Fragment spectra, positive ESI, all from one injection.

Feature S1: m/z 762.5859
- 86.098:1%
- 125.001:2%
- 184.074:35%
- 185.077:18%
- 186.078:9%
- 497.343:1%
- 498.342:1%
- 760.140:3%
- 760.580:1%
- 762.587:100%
Tentatively the lipid PC 34:1 (C42H82NO8P, [M+H]+). What was isolated is the M+2 isotope of that ion. Confidence 0.59. Observed at 6.8 min.

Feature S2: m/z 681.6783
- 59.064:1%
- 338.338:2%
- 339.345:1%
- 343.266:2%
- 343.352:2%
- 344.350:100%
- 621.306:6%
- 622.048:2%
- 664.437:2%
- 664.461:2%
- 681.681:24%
Candidate ion formulas, none certain: C43H89N2O3+ 0.11. Observed at 4.7 min.

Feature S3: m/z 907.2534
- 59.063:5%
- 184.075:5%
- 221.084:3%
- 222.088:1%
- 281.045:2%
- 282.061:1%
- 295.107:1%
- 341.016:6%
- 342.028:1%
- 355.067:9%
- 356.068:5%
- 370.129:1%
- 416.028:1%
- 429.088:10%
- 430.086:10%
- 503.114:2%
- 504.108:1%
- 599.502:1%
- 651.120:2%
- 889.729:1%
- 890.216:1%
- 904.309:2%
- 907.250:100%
Reads as siloxane background ion. Confidence 0.95. Observed at 9.4 min.

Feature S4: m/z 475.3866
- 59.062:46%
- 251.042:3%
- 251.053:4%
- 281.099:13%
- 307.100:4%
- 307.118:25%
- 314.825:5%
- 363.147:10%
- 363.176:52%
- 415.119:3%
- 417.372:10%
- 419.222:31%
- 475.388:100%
Tentative composition C29H51N2O3+. Observed at 5.2 min.

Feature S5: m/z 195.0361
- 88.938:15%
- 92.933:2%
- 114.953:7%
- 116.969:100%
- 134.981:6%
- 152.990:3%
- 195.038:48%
Reads as inorganic or metal-containing ion. Confidence 0.80. Observed at 2.9 min.

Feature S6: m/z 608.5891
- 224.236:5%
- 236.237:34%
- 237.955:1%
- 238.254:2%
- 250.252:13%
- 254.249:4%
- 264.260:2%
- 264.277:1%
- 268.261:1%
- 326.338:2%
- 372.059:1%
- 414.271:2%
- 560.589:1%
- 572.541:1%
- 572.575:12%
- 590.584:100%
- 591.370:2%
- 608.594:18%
Tentatively the lipid Cer 39:1;O2 (C39H77NO3, [M+H]+). Confidence 0.62. Observed at 8.4 min.
Assigned peaks: 224.236: C15H30N+; 236.237: C16H30N+; 250.252: C17H32N+; 254.249: C16H32NO+; 572.575: C39H74NO+; 590.584: C39H76NO2+; 608.594: precursor

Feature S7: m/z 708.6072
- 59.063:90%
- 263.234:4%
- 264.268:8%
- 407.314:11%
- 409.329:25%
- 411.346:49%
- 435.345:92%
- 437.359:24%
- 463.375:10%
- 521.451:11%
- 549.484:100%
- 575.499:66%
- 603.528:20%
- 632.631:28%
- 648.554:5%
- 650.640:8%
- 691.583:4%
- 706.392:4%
Composition C43H82NO6+; not identified further. This scan alone may not settle the call. Observed at 9.0 min.

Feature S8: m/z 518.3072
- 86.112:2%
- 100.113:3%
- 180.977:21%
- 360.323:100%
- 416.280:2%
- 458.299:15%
Candidate ion formulas, none certain: C22H49NO10P+ 0.10. Observed at 4.6 min.

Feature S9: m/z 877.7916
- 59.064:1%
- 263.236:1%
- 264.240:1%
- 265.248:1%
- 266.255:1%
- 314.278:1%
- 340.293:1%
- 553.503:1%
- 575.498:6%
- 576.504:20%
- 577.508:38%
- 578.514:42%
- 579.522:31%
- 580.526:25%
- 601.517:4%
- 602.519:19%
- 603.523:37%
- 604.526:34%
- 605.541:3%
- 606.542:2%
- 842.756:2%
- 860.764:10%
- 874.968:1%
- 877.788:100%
Tentative composition C55H106NO6+. What was isolated is the M+1 isotope of that ion. Confidence 0.62. Observed at 10.5 min.

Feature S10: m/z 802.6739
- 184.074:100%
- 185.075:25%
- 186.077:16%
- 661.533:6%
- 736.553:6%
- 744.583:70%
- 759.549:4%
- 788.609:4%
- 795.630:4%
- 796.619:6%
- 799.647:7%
Tentative composition C45H93N3O6P+. This ion alone may not settle the call. Observed at 7.6 min.

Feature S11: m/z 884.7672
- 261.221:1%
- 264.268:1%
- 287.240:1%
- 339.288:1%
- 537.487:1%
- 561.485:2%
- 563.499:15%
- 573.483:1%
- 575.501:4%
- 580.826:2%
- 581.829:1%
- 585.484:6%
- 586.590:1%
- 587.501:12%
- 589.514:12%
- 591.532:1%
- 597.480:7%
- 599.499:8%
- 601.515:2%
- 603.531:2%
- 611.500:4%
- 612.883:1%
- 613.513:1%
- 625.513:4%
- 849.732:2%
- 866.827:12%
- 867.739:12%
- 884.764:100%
Composition C56H102NO6+; not identified further. Observed at 10.2 min.

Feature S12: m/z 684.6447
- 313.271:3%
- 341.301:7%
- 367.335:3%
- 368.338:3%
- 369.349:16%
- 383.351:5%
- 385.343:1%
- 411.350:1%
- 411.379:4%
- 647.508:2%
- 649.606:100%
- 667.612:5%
Composition C42H86NO5+; not identified further. Observed at 9.5 min.

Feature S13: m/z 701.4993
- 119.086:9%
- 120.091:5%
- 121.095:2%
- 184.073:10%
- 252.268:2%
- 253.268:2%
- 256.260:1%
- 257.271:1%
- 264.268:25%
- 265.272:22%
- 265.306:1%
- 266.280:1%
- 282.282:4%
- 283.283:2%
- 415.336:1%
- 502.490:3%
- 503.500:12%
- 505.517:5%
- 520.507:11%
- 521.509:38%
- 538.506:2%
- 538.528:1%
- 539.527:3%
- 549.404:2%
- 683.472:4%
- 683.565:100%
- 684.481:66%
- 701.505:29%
Losses from the precursor: NH3 to 684.481. By mass alone: 119.086 C9H11+. Observed at 6.2 min.

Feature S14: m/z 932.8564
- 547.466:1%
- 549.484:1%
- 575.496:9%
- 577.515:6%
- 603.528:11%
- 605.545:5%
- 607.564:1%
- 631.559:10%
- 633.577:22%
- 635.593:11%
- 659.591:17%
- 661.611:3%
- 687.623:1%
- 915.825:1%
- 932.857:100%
Composition C59H114NO6+; not identified further. Likely class: Glycerolipids. Confidence 1.00. Observed at 11.1 min.
Assigned peaks: 635.593: C41H79O4+; 661.611: C43H81O4+; 932.857: precursor

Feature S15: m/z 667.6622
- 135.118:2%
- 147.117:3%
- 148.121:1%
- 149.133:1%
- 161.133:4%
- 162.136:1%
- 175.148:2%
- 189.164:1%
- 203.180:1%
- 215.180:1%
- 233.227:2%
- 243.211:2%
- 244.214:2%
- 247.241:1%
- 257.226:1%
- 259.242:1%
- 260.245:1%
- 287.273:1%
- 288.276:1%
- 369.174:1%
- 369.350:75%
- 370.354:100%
Candidate ion formulas, none certain: C42H87N2O3+ 0.21. Observed at 10.8 min.

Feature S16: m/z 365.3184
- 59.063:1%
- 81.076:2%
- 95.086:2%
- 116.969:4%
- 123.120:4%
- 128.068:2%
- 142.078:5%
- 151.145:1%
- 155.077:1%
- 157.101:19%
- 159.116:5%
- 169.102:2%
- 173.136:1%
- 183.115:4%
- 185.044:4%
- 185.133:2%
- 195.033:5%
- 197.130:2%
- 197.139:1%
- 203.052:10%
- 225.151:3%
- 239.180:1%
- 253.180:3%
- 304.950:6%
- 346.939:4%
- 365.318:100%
By mass alone: 169.102 C13H13+, 157.101 C12H13+, 95.086 C7H11+. Observed at 9.6 min.

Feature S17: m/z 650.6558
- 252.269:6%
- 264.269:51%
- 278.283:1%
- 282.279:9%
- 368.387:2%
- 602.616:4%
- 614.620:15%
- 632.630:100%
Candidate ion formulas, none certain: C46H84N+ 0.64. Top candidate: [M+NH4]+ of C46H80. If C46H84N+: fragments: 264.269 C18H34N+, 252.269 C17H34N+. Observed at 8.9 min.

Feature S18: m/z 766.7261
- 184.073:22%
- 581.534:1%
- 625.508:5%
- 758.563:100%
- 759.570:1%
Tentative composition C48H96NO5+. Some main peaks are unassigned, so the spectrum may be mixed. Observed at 6.4 min.

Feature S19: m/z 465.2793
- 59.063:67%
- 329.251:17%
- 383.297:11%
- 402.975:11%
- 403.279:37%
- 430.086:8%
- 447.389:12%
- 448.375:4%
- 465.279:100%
Tentative composition C22H45N2O4S2+. This ion alone may not settle the call. Observed at 4.1 min.

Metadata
Organism or sample type: Homo sapiens
Method: positive mode QTOF
Material: fasted plasma
Clinical group: bipolar disorder (type I)
Data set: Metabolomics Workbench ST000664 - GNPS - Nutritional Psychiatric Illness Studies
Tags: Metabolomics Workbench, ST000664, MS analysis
